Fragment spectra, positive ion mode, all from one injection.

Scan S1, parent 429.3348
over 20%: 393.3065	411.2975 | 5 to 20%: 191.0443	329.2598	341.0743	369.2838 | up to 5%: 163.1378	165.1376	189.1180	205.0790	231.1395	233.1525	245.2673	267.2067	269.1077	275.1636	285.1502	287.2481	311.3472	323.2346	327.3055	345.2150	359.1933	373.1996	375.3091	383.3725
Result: Tentative composition C28H45O3+. Some main peaks are unassigned, so the spectrum may be mixed. tR 12.2 min.

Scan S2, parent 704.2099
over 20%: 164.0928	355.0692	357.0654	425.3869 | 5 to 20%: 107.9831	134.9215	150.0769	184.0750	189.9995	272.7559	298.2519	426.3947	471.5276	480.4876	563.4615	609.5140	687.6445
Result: Low-mass fragments fit 164.0928 C7H10N5+, 150.0769 C6H8N5+. No formula scored well. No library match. tR 12.3 min.

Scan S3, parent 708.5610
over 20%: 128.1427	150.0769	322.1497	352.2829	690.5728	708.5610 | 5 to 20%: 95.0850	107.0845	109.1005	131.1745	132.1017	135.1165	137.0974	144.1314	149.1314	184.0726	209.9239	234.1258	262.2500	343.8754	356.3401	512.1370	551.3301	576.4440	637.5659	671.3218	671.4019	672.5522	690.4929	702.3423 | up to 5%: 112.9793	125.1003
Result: Low-mass fragments fit 150.0769 C6H8N5+, 149.1314 C11H17+, 135.1165 C10H15+, 128.1427 C8H18N+, 95.0850 C7H11+. No formula scored well. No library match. tR 12.3 min.

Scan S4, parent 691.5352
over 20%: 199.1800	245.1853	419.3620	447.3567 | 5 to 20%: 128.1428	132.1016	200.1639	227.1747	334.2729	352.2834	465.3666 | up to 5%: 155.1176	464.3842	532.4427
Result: Fragment formulas: 447.3567 C27H47N2O3+, 419.3620 C26H47N2O2+. Tentative composition C39H71N4O6+. Estimated probability 0.54. tR 12.3 min.

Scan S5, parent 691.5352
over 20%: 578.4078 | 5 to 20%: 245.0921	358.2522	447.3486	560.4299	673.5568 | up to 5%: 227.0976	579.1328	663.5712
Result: Reads as inorganic or metal-containing ion. This scan alone may not settle the call. Estimated probability 0.78. tR 12.3 min.

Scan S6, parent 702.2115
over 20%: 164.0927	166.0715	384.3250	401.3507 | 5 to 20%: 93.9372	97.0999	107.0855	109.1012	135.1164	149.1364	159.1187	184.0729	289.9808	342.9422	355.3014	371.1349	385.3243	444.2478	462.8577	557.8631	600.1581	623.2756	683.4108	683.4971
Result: Low-mass fragments fit 166.0715 C6H8N5O+, 164.0927 C7H10N5+, 135.1164 C10H15+, 109.1012 C8H13+, 107.0855 C8H11+. No formula scored well. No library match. tR 12.3 min.

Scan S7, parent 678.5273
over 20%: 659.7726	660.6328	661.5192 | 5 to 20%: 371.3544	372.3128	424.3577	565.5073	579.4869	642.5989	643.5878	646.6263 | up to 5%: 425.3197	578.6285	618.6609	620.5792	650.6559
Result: Reads as inorganic or metal-containing ion. Estimated probability 0.65. tR 12.4 min.

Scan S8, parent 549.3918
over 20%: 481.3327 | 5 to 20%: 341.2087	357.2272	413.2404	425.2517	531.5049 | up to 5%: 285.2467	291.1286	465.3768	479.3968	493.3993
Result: Tentative composition C36H53O4+. This scan alone may not settle the call. tR 12.4 min.

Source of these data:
Source given for the study: soil microbial community
Instrument: LTQ Orbitrap Velos Pro
Sample metadata: time: 0 min after wet-up; material: arid grassland soil; method: LC-MS/MS positive mode, reversed-phase lipidomics; treatment: dry soil, no rewetting
Study: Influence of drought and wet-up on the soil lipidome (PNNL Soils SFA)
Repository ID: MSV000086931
